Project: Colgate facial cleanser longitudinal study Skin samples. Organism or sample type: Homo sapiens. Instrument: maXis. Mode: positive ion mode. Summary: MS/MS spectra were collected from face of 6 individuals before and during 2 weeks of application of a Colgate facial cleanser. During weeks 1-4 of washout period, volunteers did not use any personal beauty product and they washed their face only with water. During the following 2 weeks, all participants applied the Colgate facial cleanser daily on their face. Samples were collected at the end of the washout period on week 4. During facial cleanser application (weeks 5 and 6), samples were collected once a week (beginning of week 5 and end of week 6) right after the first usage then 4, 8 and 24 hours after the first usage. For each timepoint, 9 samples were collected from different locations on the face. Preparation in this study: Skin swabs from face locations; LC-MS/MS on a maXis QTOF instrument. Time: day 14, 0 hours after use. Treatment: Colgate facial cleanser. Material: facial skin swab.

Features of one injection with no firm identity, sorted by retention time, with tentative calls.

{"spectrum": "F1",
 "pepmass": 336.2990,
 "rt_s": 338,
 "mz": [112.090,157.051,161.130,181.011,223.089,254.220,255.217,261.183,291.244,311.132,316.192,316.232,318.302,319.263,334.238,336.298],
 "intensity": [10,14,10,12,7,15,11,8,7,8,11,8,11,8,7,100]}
Ion formula probably C20H38N3O+. May be an in-source fragment.

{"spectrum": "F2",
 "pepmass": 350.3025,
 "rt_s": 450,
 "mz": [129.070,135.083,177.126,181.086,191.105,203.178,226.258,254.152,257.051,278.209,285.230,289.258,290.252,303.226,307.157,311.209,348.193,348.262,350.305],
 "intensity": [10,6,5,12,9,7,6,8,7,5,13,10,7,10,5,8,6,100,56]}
Ion formula C20H41NNaO2+; adduct and structure open. Another ion of the same compound would help confirm this.

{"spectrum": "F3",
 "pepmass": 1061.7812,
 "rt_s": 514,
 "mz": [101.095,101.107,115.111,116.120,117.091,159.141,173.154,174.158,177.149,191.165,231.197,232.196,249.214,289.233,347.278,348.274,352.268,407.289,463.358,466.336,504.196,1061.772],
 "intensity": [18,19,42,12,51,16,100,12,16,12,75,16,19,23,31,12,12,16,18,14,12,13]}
Low-mass fragments fit 173.154 C10H21O2+, 101.107 C5H13N2+.

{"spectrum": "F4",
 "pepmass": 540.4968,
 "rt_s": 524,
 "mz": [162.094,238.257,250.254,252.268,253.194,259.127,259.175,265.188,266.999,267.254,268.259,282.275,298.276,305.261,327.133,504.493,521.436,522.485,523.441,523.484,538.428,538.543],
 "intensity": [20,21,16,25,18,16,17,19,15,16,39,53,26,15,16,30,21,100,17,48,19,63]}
Ion formula C33H66NO4+; adduct and structure open. Much of the strong signal is not assigned to this ion.
